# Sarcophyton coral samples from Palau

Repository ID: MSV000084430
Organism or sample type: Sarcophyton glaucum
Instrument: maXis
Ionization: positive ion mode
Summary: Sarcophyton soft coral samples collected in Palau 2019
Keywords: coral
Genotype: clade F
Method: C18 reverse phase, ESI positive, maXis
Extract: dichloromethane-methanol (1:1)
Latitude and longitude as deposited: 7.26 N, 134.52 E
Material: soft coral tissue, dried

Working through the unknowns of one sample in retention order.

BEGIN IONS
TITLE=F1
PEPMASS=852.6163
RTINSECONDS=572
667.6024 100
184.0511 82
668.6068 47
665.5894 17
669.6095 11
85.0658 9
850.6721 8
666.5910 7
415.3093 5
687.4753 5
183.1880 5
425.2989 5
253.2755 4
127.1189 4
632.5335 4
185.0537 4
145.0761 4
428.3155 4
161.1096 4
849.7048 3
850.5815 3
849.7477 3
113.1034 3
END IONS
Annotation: Best ion formula, uncertain: C48H87NO9P+.
Fragment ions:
  m/z 667.6024 C45H79O3+
  m/z 184.0511 C12H8O2+•

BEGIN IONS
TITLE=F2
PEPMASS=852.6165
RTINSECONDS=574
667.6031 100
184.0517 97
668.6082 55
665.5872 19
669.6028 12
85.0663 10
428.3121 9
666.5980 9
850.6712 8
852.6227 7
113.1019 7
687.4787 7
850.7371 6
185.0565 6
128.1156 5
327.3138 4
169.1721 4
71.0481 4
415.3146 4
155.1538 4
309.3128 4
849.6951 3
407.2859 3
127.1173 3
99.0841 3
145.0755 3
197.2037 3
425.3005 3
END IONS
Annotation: Best ion formula, uncertain: C48H87NO9P+. A better scan would help confirm this.
Fragment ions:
  m/z 669.6028 C41H81O6+
  m/z 668.6082 C41H83NO3P+
  m/z 667.6031 C45H79O3+
  m/z 665.5872 C45H77O3+
  m/z 428.3121 C20H47NO6P+

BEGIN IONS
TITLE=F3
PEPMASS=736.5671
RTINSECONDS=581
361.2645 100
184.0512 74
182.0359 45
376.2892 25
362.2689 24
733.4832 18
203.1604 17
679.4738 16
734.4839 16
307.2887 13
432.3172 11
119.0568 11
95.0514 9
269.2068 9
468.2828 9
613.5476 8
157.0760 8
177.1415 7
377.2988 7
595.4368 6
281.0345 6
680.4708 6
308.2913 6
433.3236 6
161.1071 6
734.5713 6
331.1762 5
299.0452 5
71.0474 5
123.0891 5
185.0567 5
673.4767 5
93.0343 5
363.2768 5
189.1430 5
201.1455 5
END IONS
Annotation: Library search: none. No formula scored well. Fragments with one fitting formula: 161.1071 C10H13N2+, 157.0760 C10H9N2+.

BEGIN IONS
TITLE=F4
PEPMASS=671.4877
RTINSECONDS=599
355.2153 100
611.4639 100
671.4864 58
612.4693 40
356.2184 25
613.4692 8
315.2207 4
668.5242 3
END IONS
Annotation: Best ion formula, uncertain: C39H68NaO7+.

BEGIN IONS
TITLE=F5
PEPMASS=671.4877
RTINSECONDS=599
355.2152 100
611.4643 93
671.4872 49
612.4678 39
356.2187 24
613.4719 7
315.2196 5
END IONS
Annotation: Best ion formula, uncertain: C39H68NaO7+.

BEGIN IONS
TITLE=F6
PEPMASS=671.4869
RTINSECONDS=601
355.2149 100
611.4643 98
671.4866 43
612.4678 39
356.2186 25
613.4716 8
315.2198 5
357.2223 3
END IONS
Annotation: Best ion formula, uncertain: C39H68NaO7+.

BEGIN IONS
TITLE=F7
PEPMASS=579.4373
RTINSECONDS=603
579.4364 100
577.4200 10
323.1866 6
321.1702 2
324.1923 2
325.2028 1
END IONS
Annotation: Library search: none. Tentative formulas, best first: C33H59N2O6+ 0.57. Assuming C33H59N2O6+: assigned ions: 323.1866 C18H27O5+, 321.1702 C18H25O5+.

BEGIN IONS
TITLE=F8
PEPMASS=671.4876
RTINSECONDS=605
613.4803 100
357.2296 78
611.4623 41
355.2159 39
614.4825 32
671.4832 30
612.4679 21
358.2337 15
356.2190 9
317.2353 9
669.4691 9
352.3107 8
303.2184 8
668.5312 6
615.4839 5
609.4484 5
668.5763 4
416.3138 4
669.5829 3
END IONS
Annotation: Best ion formula, uncertain: C39H68NaO7+. A better scan would help confirm this.
